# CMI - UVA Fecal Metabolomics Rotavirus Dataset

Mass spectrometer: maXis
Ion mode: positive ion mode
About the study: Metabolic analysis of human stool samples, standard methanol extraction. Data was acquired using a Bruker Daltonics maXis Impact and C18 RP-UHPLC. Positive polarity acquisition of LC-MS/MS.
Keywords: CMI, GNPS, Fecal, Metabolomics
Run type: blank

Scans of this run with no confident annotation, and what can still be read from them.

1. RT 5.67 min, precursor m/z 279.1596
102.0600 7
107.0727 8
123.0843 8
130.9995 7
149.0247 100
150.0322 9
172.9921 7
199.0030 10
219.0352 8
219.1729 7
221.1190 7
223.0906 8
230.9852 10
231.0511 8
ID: Likely formula C16H22O4 ([M+H]+, ion C16H23O4+). Class: Benzene and substituted derivatives. Estimated probability 0.84.
Assigned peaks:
- 221.1190: C13H17O3+ (C3H6O lost)
- 149.0247: C8H5O3+
Possible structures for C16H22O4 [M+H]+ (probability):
- Dibutyl phthalate, CCCCOC(=O)c1ccccc1C(=O)OCCCC: 16%
- Octyl hydrogen phthalate, CCCCCCCCOC(=O)c1ccccc1C(=O)O: 3%
- Diisobutyl phthalate, CC(C)COC(=O)c1ccccc1C(=O)OCC(C)C: 3%
- none of these: 78%

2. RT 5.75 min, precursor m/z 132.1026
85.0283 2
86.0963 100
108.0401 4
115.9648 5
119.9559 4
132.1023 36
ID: Tentatively Leucine, CC(C)CC(N)C(=O)O or a related isomer (C6H13NO2, [M+H]+). Class: Carboxylic acids and derivatives. Estimated probability 0.52.
Assigned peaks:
- 132.1023: precursor
- 86.0963: C5H12N+ (CH2O2 lost)
Possible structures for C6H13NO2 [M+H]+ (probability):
- Leucine, CC(C)CC(N)C(=O)O: 52%
- Isoleucine, CCC(C)C(N)C(=O)O: 7%
- none of these: 41%

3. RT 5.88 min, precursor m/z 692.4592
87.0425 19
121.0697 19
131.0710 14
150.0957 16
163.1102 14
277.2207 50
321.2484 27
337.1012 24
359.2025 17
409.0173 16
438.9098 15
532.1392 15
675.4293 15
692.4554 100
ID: By mass alone: 131.0710 C6H11O3+.

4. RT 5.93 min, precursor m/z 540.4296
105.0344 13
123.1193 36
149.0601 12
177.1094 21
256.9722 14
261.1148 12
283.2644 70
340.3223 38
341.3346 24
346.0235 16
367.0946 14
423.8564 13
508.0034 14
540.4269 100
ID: Best ion formula, uncertain: C31H58NO6+. This scan alone may not settle the call.

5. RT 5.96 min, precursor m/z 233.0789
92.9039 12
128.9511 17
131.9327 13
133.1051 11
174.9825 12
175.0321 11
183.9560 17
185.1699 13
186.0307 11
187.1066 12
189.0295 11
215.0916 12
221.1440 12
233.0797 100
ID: Best ion formula, uncertain: C11H14NaO4+. This spectrum alone may not be enough to confirm it. Much of the strong signal is not assigned to this ion.

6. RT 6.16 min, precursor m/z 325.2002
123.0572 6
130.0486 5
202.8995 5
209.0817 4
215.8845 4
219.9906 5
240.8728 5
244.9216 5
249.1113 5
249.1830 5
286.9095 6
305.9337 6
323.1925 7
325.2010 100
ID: Best ion formula, uncertain: C16H30NaO5+. This ion alone may not settle the call.

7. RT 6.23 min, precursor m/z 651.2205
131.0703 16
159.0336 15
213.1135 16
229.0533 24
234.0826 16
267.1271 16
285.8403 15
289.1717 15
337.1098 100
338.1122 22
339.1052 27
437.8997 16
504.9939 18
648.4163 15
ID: Best ion formula, uncertain: C36H36NaO10+. This scan alone may not settle the call. Much of the strong signal is not assigned to this ion.

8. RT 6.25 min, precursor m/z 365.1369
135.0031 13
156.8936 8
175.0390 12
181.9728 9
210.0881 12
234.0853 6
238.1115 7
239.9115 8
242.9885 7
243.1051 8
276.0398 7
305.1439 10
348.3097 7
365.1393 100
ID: Ion formula C20H22NaO5+; adduct and structure open. This ion alone may not settle the call.

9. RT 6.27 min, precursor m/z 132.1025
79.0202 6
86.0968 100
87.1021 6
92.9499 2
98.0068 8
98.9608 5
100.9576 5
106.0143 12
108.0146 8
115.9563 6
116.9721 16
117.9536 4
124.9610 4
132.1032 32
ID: Likely formula C6H13NO2 ([M+H]+, ion C6H14NO2+). Class: Carboxylic acids and derivatives. Estimated probability 0.85.
Assigned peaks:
- 132.1032: precursor
- 86.0968: C5H12N+ (CH2O2 lost)
Possible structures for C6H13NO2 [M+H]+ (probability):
- Leucine, CC(C)CC(N)C(=O)O: 11%
- Isoleucine, CCC(C)C(N)C(=O)O: 6%
- none of these: 83%

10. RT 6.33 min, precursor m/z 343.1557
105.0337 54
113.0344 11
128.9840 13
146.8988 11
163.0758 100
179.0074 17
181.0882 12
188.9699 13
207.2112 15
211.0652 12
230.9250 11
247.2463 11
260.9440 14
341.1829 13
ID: Tentatively Di(propylene glycol) dibenzoate, CC(COCC(C)OC(=O)c1ccccc1)OC(=O)c1ccccc1 or a related isomer (C20H22O5, [M+H]+). Much of the strong signal is not assigned to this ion.

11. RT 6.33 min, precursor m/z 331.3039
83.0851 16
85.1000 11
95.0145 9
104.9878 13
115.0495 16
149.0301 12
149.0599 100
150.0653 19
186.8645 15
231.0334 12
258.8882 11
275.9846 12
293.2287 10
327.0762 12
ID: By mass alone: 83.0851 C6H11+.

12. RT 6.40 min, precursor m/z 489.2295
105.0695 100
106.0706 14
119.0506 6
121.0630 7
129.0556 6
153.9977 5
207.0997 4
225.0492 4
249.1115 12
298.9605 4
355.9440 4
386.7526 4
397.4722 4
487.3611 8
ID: By mass alone: 129.0556 C6H9O3+, 105.0695 C8H9+.

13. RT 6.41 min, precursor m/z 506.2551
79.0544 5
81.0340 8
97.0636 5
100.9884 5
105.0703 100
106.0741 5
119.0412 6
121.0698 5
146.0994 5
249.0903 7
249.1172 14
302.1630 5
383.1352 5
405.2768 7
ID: Likely formula C30H32O6 ([M+NH4]+, ion C30H36NO6+). This scan alone may not settle the call. Estimated probability 0.74.
Assigned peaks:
- 249.0903: C17H13O2+
- 105.0703: C8H9+
- 81.0340: C5H5O+
- 79.0544: C6H7+
Possible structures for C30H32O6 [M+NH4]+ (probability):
- Cc1ccc(C2OCC(C3OC(c4ccc(C)cc4)OC4COC(c5ccc(C)cc5)OC43)O2)cc1: 14%
- none of these: 86%

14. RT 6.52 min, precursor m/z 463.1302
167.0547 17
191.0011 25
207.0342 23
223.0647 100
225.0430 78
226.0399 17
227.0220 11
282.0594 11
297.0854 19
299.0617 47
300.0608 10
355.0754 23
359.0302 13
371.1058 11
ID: Best ion formula, uncertain: C23H22F3N2O3S+. Estimated probability 0.80.
Assigned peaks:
- 371.1058: C17H18F3N2O2S+ (C6H4O lost)
- 359.0302: C17H9F2N2O3S+
- 355.0754: C21H14F3S+
- 207.0342: C10H6FNO3+•
- 167.0547: C6H12FO2S+

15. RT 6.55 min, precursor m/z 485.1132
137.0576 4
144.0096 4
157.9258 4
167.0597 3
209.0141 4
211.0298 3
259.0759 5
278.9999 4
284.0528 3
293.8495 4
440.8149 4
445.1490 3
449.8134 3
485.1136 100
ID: Ion formula C23H21F3N2NaO3S+; adduct and structure open. This ion alone may not settle the call.

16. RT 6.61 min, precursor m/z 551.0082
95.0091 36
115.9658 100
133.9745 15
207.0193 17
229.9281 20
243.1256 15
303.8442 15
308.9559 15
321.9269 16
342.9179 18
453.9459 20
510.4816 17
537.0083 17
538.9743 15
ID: Likely inorganic or metal-containing ion. Estimated probability 0.65.

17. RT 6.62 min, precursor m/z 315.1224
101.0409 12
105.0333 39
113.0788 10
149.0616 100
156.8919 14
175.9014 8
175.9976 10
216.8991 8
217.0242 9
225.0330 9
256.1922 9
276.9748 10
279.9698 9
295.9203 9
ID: Ion formula C18H19O5+; adduct and structure open. This scan alone may not settle the call. Much of the strong signal is not assigned to this ion.

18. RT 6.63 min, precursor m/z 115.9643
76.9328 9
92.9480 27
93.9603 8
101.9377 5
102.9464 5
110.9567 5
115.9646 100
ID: Likely inorganic or metal-containing ion. Estimated probability 0.80.

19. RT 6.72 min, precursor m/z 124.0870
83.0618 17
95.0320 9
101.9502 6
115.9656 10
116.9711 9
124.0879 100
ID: Best ion formula, uncertain: C6H10N3+.

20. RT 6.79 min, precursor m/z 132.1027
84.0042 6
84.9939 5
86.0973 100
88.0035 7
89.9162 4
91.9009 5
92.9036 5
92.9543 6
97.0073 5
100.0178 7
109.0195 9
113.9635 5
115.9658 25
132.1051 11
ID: Tentatively Leucine, CC(C)CC(N)C(=O)O or a related isomer (C6H13NO2, [M+H]+). Class: Carboxylic acids and derivatives. Estimated probability 0.50.
Assigned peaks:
- 86.0973: C5H12N+ (CH2O2 lost)
Possible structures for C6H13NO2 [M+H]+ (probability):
- Leucine, CC(C)CC(N)C(=O)O: 50%
- Isoleucine, CCC(C)C(N)C(=O)O: 7%
- none of these: 43%

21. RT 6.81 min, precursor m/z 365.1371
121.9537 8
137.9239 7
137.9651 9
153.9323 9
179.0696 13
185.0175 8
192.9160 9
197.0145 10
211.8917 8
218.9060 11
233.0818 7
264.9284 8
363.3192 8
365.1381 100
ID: Best ion formula, uncertain: C20H22NaO5+. This scan alone may not settle the call.

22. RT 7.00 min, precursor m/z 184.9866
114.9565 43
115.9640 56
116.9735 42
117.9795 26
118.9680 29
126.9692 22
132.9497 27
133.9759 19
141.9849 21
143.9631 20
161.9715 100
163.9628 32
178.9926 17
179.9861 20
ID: Likely inorganic or metal-containing ion. Estimated probability 0.65.

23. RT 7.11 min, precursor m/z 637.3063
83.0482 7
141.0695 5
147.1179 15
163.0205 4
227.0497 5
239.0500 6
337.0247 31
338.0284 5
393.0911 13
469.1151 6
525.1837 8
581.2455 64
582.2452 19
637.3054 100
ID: Best ion formula, uncertain: C33H51O8P2+. Estimated probability 0.70.
Assigned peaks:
- 637.3054: precursor
- 581.2455: C29H43O8P2+ (C4H8 lost)
- 525.1837: C25H35O8P2+
- 337.0247: C11H15O8P2+
- 147.1179: C11H15+
- 141.0695: C11H9+
Possible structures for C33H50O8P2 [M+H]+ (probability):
- CC(C)(C)c1ccc(OP2(=O)OCC3(CO2)COP(=O)(Oc2ccc(C(C)(C)C)cc2C(C)(C)C)OC3)c(C(C)(C)C)c1: 48%
- none of these: 52%

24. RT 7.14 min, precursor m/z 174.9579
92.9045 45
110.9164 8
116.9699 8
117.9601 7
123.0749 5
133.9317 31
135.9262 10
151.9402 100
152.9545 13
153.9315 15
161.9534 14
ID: Likely inorganic or metal-containing ion. Estimated probability 0.80.

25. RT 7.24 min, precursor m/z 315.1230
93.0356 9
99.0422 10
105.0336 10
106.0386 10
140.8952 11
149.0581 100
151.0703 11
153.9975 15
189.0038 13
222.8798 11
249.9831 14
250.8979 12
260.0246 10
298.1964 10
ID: Ion formula C18H19O5+; adduct and structure open. This scan alone may not settle the call. Much of the strong signal is not assigned to this ion.

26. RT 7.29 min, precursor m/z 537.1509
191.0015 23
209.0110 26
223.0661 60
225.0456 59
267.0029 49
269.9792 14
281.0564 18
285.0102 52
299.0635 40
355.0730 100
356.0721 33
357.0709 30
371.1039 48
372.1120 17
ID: Likely siloxane background ion. Estimated probability 0.95.

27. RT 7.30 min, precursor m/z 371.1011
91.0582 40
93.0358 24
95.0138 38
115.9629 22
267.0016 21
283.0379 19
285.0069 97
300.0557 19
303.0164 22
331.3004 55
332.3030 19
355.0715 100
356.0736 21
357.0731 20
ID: Likely siloxane background ion. This scan alone may not settle the call. Estimated probability 0.92.

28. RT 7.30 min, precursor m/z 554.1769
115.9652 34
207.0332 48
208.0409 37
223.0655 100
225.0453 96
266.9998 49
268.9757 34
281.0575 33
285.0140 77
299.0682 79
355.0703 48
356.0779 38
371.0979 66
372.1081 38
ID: Likely siloxane background ion. This scan alone may not settle the call. Estimated probability 0.93.

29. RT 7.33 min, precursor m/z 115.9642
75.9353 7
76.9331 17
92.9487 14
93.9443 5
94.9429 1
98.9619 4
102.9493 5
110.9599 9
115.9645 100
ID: Likely inorganic or metal-containing ion. This scan alone may not settle the call. Estimated probability 0.72.
